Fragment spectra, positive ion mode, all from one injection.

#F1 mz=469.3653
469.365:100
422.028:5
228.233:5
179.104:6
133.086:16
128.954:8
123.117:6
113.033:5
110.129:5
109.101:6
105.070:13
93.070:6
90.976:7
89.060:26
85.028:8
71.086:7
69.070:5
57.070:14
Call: Low-mass fragments fit 133.086 C6H13O3+, 123.117 C9H15+, 109.101 C8H13+, 105.070 C8H9+, 93.070 C7H9+, 89.060 C4H9O2+, 85.028 C4H5O2+, 71.086 C5H11+, 69.070 C5H9+, 57.070 C4H9+. Possible markers: 133.086 (polyethylene glycol unit), 89.060 (polyethylene glycol unit). tR 395 s.

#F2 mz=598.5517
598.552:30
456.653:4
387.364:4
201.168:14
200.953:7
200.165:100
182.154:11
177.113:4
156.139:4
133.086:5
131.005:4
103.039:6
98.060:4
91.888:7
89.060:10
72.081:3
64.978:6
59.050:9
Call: Best ion formula, uncertain: C35H72N3O4+. Confidence 0.50. tR 397 s.
Assigned peaks: 598.552 C35H72N3O4+ (precursor); 200.165 C11H22NO2+; 182.154 C11H20NO+; 103.039 C4H7O3+; 98.060 C5H8NO+; 59.050 C3H7O+

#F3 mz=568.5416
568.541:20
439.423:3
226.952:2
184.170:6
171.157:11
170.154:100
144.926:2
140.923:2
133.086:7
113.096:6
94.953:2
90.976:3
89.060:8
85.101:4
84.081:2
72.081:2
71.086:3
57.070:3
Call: Tentative formulas, best first: C34H70N3O3+, score 0.16. Low-mass fragments fit 170.154 C10H20NO+, 133.086 C6H13O3+, 113.096 C7H13O+, 89.060 C4H9O2+. tR 403 s.

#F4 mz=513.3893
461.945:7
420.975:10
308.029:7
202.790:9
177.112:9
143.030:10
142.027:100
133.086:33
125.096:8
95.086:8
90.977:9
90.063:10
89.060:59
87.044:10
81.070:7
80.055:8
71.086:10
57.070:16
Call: Low-mass fragments fit 133.086 C6H13O3+, 125.096 C8H13O+, 95.086 C7H11+, 89.060 C4H9O2+, 87.044 C4H7O2+, 81.070 C6H9+, 71.086 C5H11+, 57.070 C4H9+. Possible markers: 133.086 (polyethylene glycol unit), 89.060 (polyethylene glycol unit). tR 418 s.

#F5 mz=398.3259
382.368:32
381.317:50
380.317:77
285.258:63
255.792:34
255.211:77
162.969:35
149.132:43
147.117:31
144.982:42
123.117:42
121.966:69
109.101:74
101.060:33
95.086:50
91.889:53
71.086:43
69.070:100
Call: Best ion formula, uncertain: C23H44NO4+. Confidence 0.83. tR 420 s.
Assigned peaks: 380.317 C23H42NO3+ (H2O lost); 285.258 C21H33+; 149.132 C11H17+; 147.117 C11H15+; 123.117 C9H15+; 109.101 C8H13+; 101.060 C5H9O2+; 95.086 C7H11+; 71.086 C5H11+; 69.070 C5H9+

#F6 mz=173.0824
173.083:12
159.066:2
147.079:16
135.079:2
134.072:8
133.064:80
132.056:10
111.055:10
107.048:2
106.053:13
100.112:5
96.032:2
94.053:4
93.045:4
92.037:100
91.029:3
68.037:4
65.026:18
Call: Best ion formula, uncertain: C9H9N4+. Possibly formed in the source. Confidence 0.86. tR 441 s.
Assigned peaks: 173.083 C9H9N4+ (precursor); 147.079 C8H9N3+•; 134.072 C7H8N3+ (C2HN lost); 133.064 C7H7N3+•; 132.056 C7H6N3+ (C2H3N lost); 106.053 C6H6N2+•; 92.037 C5H4N2+•; 65.026 C4H3N+•

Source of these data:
Sample origin: Homo sapiens
MS platform: Q Exactive
Study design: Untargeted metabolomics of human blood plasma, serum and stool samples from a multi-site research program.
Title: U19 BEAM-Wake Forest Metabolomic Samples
Keywords: Serum, Plasma, Fecal
